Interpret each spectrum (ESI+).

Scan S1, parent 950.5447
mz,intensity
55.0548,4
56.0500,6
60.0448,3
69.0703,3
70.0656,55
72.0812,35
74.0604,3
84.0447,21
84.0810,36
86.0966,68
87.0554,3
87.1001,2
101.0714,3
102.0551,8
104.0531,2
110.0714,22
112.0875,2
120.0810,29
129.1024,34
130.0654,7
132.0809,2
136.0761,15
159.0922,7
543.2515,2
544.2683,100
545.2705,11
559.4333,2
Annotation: Fragments with one fitting formula: 159.0922 C10H11N2+, 136.0761 C8H10NO+, 130.0654 C9H8N+, 120.0810 C8H10N+, 110.0714 C5H8N3+, 102.0551 C4H8NO2+, 86.0966 C5H12N+, 84.0810 C5H10N+, 84.0447 C4H6NO+, 72.0812 C4H10N+, 70.0656 C4H8N+, 56.0500 C3H6N+. Observed at 4.6 min.

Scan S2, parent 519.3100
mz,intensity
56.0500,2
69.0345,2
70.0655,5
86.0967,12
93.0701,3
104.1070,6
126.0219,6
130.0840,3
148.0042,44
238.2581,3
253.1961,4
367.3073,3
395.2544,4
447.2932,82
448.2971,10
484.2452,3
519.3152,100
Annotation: Fragments with one fitting formula: 104.1070 C5H14NO+, 86.0967 C5H12N+, 70.0655 C4H8N+. Observed at 4.6 min.

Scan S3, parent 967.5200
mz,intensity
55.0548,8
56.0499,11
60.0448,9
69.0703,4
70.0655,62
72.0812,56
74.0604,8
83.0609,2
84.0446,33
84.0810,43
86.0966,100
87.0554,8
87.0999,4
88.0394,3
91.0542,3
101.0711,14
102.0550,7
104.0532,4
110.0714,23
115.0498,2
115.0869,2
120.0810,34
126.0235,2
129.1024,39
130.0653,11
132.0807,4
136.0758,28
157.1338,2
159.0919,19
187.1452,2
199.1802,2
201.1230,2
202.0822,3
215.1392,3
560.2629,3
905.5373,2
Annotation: Fragments with one fitting formula: 159.0919 C10H11N2+, 136.0758 C8H10NO+, 130.0653 C9H8N+, 120.0810 C8H10N+, 110.0714 C5H8N3+, 102.0550 C4H8NO2+, 101.0711 C4H9N2O+, 87.0554 C3H7N2O+, 86.0966 C5H12N+, 84.0810 C5H10N+, 84.0446 C4H6NO+, 74.0604 C3H8NO+, 72.0812 C4H10N+, 70.0655 C4H8N+, 60.0448 C2H6NO+, 56.0499 C3H6N+, 55.0548 C4H7+. Observed at 4.6 min.

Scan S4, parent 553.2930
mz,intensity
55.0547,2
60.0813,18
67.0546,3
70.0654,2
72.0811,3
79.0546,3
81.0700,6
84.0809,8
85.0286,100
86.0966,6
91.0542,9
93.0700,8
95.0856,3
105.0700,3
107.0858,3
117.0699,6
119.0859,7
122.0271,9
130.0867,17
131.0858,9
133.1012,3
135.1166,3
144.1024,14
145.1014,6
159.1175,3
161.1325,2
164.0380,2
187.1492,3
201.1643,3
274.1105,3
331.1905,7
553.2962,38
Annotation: Fragments with one fitting formula: 145.1014 C11H13+, 144.1024 C7H14NO2+, 131.0858 C10H11+, 130.0867 C6H12NO2+, 119.0859 C9H11+, 117.0699 C9H9+, 93.0700 C7H9+, 91.0542 C7H7+, 86.0966 C5H12N+, 85.0286 C4H5O2+, 84.0809 C5H10N+, 81.0700 C6H9+, 60.0813 C3H10N+. Tentative formulas, best first: C28H45N2O7S+, score 0.13. Observed at 4.6 min.

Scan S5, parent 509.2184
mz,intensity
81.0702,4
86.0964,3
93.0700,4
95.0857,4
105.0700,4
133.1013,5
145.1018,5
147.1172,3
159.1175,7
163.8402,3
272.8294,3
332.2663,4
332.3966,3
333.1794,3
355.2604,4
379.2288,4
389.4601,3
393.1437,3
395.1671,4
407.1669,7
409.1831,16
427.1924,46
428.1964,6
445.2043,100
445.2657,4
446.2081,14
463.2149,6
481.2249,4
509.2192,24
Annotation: Mass differences fit CH2O2 + H2O to 445.2043. Fragments with one fitting formula: 159.1175 C12H15+. Observed at 4.6 min.

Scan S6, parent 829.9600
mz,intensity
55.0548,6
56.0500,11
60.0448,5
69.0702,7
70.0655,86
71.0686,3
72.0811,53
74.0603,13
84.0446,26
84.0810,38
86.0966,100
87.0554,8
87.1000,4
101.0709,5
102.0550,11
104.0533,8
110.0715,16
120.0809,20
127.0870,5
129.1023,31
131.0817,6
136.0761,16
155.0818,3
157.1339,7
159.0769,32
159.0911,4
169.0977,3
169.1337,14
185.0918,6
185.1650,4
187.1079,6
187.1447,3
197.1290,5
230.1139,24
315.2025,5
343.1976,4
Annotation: Fragments with one fitting formula: 169.1337 C9H17N2O+, 159.0769 C6H11N2O3+, 157.1339 C8H17N2O+, 136.0761 C8H10NO+, 131.0817 C5H11N2O2+, 127.0870 C6H11N2O+, 120.0809 C8H10N+, 110.0715 C5H8N3+, 102.0550 C4H8NO2+, 101.0709 C4H9N2O+, 87.0554 C3H7N2O+, 86.0966 C5H12N+, 84.0810 C5H10N+, 84.0446 C4H6NO+, 74.0603 C3H8NO+, 72.0811 C4H10N+, 70.0655 C4H8N+, 69.0702 C5H9+, 56.0500 C3H6N+, 55.0548 C4H7+. Observed at 4.7 min.

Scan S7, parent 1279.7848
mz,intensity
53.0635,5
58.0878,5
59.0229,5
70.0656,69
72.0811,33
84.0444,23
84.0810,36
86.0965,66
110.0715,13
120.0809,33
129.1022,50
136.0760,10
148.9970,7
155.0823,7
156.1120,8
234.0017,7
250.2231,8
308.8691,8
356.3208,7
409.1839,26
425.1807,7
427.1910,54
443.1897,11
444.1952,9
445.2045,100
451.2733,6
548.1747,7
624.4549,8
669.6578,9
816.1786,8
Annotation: Fragments with one fitting formula: 155.0823 C7H11N2O2+, 136.0760 C8H10NO+, 120.0809 C8H10N+, 110.0715 C5H8N3+, 86.0965 C5H12N+, 84.0810 C5H10N+, 84.0444 C4H6NO+, 72.0811 C4H10N+, 70.0656 C4H8N+. Observed at 4.7 min.

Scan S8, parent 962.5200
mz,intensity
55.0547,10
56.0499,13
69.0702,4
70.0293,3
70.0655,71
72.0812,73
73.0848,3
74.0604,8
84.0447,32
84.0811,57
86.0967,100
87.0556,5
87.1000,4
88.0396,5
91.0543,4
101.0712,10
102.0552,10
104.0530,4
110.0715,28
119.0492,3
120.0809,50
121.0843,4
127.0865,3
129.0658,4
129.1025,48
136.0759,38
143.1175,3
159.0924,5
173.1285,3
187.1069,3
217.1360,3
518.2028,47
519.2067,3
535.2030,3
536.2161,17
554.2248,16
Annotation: Fragments with one fitting formula: 136.0759 C8H10NO+, 120.0809 C8H10N+, 110.0715 C5H8N3+, 102.0552 C4H8NO2+, 101.0712 C4H9N2O+, 86.0967 C5H12N+, 84.0811 C5H10N+, 84.0447 C4H6NO+, 74.0604 C3H8NO+, 72.0812 C4H10N+, 70.0655 C4H8N+, 56.0499 C3H6N+, 55.0547 C4H7+. Observed at 4.7 min.

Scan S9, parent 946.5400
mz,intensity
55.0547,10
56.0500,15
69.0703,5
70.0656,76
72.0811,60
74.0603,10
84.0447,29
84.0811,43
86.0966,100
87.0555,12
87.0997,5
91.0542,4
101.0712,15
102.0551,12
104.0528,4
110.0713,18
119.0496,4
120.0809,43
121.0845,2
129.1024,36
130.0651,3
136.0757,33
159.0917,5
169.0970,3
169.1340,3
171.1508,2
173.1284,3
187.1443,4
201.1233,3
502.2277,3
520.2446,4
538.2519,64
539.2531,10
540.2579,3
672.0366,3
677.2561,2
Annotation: Fragments with one fitting formula: 136.0757 C8H10NO+, 120.0809 C8H10N+, 110.0713 C5H8N3+, 102.0551 C4H8NO2+, 101.0712 C4H9N2O+, 87.0555 C3H7N2O+, 86.0966 C5H12N+, 84.0811 C5H10N+, 84.0447 C4H6NO+, 74.0603 C3H8NO+, 72.0811 C4H10N+, 70.0656 C4H8N+, 56.0500 C3H6N+, 55.0547 C4H7+. Observed at 4.7 min.

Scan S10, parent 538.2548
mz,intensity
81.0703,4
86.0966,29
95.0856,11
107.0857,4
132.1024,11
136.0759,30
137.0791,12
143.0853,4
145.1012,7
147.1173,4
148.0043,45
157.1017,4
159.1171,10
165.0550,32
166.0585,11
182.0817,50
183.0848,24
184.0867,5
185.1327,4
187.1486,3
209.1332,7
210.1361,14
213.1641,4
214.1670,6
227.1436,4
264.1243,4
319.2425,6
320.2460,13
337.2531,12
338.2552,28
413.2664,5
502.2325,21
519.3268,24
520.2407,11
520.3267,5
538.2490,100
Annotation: Fragments with one fitting formula: 159.1171 C12H15+, 157.1017 C12H13+, 147.1173 C11H15+, 145.1012 C11H13+, 143.0853 C11H11+, 136.0759 C8H10NO+, 132.1024 C6H14NO2+, 107.0857 C8H11+, 95.0856 C7H11+, 86.0966 C5H12N+, 81.0703 C6H9+. Observed at 4.7 min.

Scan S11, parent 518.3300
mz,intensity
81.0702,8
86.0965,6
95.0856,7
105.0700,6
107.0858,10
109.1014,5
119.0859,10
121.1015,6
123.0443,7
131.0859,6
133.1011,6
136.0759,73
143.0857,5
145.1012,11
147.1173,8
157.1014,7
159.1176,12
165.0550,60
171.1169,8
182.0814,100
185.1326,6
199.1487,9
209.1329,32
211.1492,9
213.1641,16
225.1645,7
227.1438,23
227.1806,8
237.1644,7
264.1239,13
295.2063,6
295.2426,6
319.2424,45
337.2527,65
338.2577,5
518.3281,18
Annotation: Tentative formulas, best first: C30H48NO4S+, score 0.84. Under C30H48NO4S+: peaks explained: 337.2527 C24H33O+, 319.2424 C24H31+, 295.2426 C22H31+, 295.2063 C21H27O+, 264.1239 C14H18NO4+, 237.1644 C18H21+, 227.1806 C17H23+, 227.1438 C16H19O+, 225.1645 C17H21+, 213.1641 C16H21+, 211.1492 C16H19+, 209.1329 C16H17+, 199.1487 C15H19+, 185.1326 C14H17+, 182.0814 C9H12NO3+, 171.1169 C13H15+, 165.0550 C9H9O3+, 159.1176 C12H15+, 157.1014 C12H13+, 147.1173 C11H15+, 145.1012 C11H13+, 143.0857 C11H11+, 136.0759 C8H10NO+, 133.1011 C10H13+, 131.0859 C10H11+, 123.0443 C7H7O2+, 121.1015 C9H13+, 119.0859 C9H11+, 109.1014 C8H13+, 107.0858 C8H11+, 105.0700 C8H9+, 95.0856 C7H11+, 86.0965 C5H12N+, 81.0702 C6H9+. Observed at 4.7 min.

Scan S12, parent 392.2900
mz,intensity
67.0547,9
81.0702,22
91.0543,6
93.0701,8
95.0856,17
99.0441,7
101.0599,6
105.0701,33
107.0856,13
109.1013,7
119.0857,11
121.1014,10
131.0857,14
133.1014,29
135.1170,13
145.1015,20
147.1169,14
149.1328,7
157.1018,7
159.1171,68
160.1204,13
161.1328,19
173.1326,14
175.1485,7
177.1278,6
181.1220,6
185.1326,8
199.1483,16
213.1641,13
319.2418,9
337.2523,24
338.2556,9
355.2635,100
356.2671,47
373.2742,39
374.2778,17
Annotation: Fragments with one fitting formula: 173.1326 C13H17+, 161.1328 C12H17+, 159.1171 C12H15+, 157.1018 C12H13+, 149.1328 C11H17+, 147.1169 C11H15+, 145.1015 C11H13+, 135.1170 C10H15+, 133.1014 C10H13+, 131.0857 C10H11+, 121.1014 C9H13+, 119.0857 C9H11+, 109.1013 C8H13+, 107.0856 C8H11+, 105.0701 C8H9+, 101.0599 C5H9O2+, 99.0441 C5H7O2+, 95.0856 C7H11+, 93.0701 C7H9+, 91.0543 C7H7+, 81.0702 C6H9+, 67.0547 C5H7+. Observed at 4.7 min.

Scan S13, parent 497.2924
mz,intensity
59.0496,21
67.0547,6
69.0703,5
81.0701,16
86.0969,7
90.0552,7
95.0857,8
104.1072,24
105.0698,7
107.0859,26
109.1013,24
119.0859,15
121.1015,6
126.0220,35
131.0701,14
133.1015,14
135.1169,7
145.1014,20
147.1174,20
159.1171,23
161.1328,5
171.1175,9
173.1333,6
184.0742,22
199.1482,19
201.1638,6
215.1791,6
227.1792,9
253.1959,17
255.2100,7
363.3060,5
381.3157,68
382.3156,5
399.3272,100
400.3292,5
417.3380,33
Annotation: Likely 5b-Cyprinol sulfate, CC(CCCC(CO)COS(=O)(=O)O)C1CCC2C3C(O)CC4CC(O)CCC4(C)C3CC(O)C12C or a close isomer (C27H48O8S, [M+H-2H2O]+). Likely class: Steroids and steroid derivatives. A better scan would help confirm this. Observed at 4.7 min.
Ranked candidates for C27H48O8S [M+H-2H2O]+: CC(CCCC(C)(O)COS(=O)(=O)O)C1CCC2C3C(O)CC4CC(O)CCC4(C)C3CC(O)C12C 5%; 5b-Cyprinol sulfate, CC(CCCC(CO)COS(=O)(=O)O)C1CCC2C3C(O)CC4CC(O)CCC4(C)C3CC(O)C12C 5%; not listed 90%
Peak assignments: 59.0496 C3H7O+; 67.0547 C5H7+; 69.0703 C5H9+; 81.0701 C6H9+; 95.0857 C7H11+; 105.0698 C8H9+; 107.0859 C8H11+; 109.1013 C8H13+; 119.0859 C9H11+; 121.1015 C9H13+; 131.0701 C6H11O3+; 133.1015 C10H13+; 135.1169 C10H15+; 145.1014 C11H13+; 147.1174 C11H15+; 159.1171 C12H15+; 161.1328 C12H17+; 171.1175 C13H15+; 173.1333 C13H17+; 184.0742 C9H12O4+•; 199.1482 C15H19+; 201.1638 C15H21+; 215.1791 C16H23+; 227.1792 C17H23+; 253.1959 C19H25+; 399.3272 C27H43O2+ loss of H2O4S; 417.3380 C27H45O3+ loss of SO3

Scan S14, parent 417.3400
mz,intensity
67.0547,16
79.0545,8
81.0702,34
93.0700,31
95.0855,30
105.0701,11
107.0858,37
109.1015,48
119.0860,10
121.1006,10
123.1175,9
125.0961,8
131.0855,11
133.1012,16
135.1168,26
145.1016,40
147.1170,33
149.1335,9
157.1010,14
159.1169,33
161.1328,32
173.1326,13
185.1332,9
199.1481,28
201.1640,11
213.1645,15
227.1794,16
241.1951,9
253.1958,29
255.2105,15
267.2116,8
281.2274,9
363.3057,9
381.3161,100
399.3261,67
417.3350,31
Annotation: Fragments with one fitting formula: 173.1326 C13H17+, 161.1328 C12H17+, 159.1169 C12H15+, 157.1010 C12H13+, 147.1170 C11H15+, 145.1016 C11H13+, 135.1168 C10H15+, 133.1012 C10H13+, 131.0855 C10H11+, 125.0961 C8H13O+, 123.1175 C9H15+, 119.0860 C9H11+, 109.1015 C8H13+, 107.0858 C8H11+, 105.0701 C8H9+, 95.0855 C7H11+, 93.0700 C7H9+, 81.0702 C6H9+, 79.0545 C6H7+, 67.0547 C5H7+. Observed at 4.7 min.

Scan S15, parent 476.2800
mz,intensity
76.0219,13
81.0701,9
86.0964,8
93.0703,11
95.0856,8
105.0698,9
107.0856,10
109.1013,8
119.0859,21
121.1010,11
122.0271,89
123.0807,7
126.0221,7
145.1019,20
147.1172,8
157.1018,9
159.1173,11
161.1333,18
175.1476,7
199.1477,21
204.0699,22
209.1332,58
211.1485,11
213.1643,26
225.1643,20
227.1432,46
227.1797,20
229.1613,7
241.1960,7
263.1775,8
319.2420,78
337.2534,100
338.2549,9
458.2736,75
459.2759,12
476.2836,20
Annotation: Fragments with one fitting formula: 161.1333 C12H17+, 159.1173 C12H15+, 157.1018 C12H13+, 147.1172 C11H15+, 145.1019 C11H13+, 123.0807 C8H11O+, 121.1010 C9H13+, 119.0859 C9H11+, 109.1013 C8H13+, 107.0856 C8H11+, 105.0698 C8H9+, 95.0856 C7H11+, 93.0703 C7H9+, 86.0964 C5H12N+, 81.0701 C6H9+. Observed at 4.8 min.

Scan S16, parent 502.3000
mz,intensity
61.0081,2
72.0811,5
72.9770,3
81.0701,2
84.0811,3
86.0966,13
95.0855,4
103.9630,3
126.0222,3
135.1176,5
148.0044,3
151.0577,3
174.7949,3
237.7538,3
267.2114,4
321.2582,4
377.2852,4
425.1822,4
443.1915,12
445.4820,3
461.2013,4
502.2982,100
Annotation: Fragments with one fitting formula: 135.1176 C10H15+, 95.0855 C7H11+, 86.0966 C5H12N+, 84.0811 C5H10N+, 81.0701 C6H9+, 72.0811 C4H10N+. Observed at 4.8 min.

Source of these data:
Organism: Mus musculus
Acquired on: Q Exactive
Study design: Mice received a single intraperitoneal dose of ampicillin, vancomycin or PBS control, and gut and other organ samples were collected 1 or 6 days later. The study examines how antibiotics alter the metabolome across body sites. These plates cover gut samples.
Extract: methanol-water (1:1)
Method: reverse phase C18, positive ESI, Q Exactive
Material: jejunum
Title: ABX 3D Mouse Plates 1-16
Repository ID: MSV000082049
